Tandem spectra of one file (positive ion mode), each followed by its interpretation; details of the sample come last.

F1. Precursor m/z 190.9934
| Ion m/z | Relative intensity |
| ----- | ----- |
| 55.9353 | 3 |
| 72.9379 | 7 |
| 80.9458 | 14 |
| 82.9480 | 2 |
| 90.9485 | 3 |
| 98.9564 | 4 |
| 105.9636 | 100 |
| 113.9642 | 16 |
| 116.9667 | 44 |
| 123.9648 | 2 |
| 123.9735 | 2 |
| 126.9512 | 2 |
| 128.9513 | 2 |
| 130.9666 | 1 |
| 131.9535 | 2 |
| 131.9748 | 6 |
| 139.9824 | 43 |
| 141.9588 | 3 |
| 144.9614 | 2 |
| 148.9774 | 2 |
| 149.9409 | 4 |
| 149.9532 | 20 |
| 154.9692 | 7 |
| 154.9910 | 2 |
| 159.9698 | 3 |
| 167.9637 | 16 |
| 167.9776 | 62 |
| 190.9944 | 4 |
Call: Reads as inorganic or metal-containing ion. It comes off at 16.0 min.

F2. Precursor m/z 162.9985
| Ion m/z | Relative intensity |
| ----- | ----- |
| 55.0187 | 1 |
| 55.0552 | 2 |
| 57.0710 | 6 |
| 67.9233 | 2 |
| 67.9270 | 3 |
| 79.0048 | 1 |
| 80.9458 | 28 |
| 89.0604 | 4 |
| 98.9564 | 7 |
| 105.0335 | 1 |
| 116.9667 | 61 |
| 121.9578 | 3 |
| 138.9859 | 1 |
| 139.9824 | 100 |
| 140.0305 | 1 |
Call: Reads as inorganic or metal-containing ion. It comes off at 16.0 min.

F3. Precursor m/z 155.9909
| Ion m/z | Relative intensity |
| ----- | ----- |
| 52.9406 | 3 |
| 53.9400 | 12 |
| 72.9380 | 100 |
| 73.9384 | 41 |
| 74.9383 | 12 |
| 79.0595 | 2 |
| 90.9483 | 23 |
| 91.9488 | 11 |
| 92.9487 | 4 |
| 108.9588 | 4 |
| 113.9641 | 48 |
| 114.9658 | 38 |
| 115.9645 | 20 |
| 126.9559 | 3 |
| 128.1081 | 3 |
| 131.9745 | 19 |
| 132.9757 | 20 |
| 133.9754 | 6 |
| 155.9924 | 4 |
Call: Reads as inorganic or metal-containing ion. It comes off at 16.0 min.

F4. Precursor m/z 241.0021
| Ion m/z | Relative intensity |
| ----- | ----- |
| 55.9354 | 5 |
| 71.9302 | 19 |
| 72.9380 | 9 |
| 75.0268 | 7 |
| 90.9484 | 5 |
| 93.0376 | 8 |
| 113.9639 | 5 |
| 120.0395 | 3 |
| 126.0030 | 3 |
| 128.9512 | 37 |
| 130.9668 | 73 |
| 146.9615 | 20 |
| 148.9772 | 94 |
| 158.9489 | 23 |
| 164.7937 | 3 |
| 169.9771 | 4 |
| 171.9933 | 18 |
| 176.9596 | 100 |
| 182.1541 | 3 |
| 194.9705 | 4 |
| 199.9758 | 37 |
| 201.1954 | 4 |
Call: Reads as inorganic or metal-containing ion. It comes off at 15.8 min.

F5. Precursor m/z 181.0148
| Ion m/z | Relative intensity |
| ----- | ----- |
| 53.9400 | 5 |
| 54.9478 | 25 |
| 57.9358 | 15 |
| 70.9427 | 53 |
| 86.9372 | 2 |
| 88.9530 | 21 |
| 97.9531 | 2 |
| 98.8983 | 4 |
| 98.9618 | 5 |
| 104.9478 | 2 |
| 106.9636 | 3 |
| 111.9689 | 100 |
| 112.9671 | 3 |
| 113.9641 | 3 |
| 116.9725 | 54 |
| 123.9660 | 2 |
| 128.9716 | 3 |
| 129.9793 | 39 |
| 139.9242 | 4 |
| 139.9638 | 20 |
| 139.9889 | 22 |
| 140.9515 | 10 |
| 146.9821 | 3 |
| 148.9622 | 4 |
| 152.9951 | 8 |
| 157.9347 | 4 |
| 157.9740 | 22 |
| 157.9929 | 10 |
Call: Reads as inorganic or metal-containing ion. It comes off at 15.9 min.

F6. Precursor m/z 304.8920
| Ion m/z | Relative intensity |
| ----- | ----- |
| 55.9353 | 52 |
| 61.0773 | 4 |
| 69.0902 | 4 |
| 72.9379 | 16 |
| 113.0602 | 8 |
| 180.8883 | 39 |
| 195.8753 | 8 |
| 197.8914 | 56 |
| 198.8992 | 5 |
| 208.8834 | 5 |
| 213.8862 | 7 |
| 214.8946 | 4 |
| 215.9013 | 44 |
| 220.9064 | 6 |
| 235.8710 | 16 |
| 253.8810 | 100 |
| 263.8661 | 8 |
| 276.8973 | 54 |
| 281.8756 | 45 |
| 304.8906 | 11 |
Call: Reads as inorganic or metal-containing ion. It comes off at 16.0 min.

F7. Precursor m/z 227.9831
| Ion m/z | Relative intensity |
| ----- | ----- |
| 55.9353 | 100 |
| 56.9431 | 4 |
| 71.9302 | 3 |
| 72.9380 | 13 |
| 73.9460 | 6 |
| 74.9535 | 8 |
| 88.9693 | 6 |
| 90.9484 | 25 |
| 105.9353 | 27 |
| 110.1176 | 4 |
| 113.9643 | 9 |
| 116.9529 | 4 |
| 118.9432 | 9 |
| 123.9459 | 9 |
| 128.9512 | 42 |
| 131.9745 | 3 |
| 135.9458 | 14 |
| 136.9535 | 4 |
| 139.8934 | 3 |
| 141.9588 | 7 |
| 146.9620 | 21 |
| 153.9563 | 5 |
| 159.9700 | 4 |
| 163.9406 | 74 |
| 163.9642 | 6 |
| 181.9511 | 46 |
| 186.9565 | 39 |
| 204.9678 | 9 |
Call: Reads as inorganic or metal-containing ion. It comes off at 16.0 min.

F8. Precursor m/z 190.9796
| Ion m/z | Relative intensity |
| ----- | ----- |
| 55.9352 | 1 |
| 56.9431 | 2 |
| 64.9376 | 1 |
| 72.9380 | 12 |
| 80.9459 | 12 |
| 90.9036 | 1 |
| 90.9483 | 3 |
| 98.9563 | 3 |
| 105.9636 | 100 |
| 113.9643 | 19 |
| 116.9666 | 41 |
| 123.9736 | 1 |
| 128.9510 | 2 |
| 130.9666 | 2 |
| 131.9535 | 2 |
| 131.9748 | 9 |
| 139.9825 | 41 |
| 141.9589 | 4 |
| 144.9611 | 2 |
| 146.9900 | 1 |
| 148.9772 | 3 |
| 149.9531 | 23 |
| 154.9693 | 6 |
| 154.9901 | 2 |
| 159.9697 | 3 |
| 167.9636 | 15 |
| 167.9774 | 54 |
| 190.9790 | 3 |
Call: Reads as inorganic or metal-containing ion. It comes off at 15.9 min.

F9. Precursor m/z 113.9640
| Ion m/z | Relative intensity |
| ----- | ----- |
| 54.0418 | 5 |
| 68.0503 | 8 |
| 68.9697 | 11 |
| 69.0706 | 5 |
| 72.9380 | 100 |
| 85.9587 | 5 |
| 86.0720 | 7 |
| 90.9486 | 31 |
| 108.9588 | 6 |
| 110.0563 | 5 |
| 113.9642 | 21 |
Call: Probably not a sample metabolite as such: iron adduct ion, FeC2H4NO+. A better scan would help confirm this. It comes off at 15.9 min.

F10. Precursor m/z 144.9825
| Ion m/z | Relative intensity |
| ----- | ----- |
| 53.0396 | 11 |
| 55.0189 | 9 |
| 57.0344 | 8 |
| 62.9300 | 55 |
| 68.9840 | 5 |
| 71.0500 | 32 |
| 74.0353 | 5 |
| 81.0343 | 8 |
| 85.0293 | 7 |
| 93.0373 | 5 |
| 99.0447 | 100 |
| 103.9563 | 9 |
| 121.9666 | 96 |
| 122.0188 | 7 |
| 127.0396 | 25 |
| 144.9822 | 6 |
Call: Reads as inorganic or metal-containing ion. A better scan would help confirm this. It comes off at 16.1 min.

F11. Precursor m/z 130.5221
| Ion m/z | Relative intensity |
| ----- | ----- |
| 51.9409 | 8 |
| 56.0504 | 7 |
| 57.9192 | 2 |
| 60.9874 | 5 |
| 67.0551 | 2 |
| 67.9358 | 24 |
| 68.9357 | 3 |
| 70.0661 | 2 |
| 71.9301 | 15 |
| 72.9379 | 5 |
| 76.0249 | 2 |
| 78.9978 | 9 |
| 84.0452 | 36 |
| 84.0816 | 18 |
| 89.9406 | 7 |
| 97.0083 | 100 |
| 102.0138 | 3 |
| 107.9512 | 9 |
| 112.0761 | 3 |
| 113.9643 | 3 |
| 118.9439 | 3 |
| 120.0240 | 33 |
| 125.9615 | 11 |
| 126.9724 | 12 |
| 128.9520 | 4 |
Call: Reads as inorganic or metal-containing ion. A better scan would help confirm this. It comes off at 15.9 min.

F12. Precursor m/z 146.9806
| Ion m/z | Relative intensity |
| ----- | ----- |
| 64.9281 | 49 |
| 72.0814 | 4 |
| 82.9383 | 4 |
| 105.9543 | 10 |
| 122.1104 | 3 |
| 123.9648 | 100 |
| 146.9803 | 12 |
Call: Reads as inorganic or metal-containing ion. It comes off at 16.0 min.

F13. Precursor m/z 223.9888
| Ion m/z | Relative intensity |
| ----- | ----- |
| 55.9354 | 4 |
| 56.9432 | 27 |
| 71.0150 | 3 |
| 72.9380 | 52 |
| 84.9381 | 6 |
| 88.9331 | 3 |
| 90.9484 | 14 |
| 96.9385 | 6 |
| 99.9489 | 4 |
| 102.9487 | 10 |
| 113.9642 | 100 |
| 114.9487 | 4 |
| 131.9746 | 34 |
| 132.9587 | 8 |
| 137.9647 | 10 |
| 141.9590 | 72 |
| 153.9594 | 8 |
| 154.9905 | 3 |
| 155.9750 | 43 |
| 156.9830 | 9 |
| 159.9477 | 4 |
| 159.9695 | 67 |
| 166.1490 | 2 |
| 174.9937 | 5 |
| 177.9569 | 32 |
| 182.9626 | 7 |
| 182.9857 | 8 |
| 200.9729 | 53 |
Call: Reads as inorganic or metal-containing ion. It comes off at 16.1 min.

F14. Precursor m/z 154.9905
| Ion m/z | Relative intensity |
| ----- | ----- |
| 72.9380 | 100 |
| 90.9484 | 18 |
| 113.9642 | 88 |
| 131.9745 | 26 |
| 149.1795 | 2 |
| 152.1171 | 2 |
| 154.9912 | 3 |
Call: Reads as inorganic or metal-containing ion. It comes off at 16.1 min.

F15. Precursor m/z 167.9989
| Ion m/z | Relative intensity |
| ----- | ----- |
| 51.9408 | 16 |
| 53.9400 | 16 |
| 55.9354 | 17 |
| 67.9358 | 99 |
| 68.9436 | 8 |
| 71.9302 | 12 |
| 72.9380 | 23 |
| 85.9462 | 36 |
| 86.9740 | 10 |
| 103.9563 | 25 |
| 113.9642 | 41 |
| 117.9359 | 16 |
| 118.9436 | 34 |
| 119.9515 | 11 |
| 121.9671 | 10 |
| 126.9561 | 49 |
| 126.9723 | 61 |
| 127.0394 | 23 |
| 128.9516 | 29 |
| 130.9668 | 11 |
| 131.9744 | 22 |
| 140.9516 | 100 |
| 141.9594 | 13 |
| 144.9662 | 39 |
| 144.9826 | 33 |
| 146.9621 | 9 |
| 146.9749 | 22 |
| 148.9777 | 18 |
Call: Reads as inorganic or metal-containing ion. It comes off at 16.0 min.

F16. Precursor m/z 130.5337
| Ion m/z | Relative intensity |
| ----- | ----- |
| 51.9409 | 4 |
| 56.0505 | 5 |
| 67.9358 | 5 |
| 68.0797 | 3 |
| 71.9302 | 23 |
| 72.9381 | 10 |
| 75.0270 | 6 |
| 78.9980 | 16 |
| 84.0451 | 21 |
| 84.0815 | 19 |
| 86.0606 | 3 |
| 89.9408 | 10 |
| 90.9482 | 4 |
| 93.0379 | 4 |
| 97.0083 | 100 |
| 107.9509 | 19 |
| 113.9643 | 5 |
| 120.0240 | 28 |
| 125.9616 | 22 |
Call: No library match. No formula scored well. It comes off at 16.1 min.

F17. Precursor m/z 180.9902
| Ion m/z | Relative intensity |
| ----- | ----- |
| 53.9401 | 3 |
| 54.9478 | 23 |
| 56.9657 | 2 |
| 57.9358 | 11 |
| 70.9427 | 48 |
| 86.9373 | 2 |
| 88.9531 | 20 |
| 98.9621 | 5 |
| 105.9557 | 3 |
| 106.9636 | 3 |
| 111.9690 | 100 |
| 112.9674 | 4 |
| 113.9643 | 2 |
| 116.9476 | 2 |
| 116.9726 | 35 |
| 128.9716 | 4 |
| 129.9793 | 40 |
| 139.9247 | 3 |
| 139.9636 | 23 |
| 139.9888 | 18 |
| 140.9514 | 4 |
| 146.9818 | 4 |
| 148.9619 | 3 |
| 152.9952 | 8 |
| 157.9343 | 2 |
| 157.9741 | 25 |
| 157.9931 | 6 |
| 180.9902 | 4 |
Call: Reads as inorganic or metal-containing ion. It comes off at 16.0 min.

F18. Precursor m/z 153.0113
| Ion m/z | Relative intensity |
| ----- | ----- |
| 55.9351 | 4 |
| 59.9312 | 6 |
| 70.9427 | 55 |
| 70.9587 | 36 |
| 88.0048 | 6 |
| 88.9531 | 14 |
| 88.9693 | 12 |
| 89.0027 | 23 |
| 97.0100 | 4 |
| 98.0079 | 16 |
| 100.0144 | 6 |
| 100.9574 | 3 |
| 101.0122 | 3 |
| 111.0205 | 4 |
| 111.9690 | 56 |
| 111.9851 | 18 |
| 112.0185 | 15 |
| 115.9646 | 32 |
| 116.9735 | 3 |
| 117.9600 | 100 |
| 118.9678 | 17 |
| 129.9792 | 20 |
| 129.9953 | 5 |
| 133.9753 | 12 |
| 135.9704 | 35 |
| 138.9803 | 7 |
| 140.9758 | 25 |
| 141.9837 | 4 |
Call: Reads as inorganic or metal-containing ion. It comes off at 15.8 min.

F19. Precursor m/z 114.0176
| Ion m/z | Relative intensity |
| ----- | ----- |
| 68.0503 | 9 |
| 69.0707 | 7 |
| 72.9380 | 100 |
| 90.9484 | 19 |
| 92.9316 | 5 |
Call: Reads as inorganic or metal-containing ion. It comes off at 15.8 min.

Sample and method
Organism or sample type: Mus musculus
Acquired on: Q Exactive
Preparation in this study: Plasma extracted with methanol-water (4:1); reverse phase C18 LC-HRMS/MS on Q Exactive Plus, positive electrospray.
Sample metadata: material: blood plasma; strain: C57Bl/6j; health: healthy; method: C18 positive, Q Exactive Plus; extract: methanol-water (4:1); treatment: antibiotics
Title: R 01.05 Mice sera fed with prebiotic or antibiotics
Tags: C57Bl/6, Mice, plasma
Accession: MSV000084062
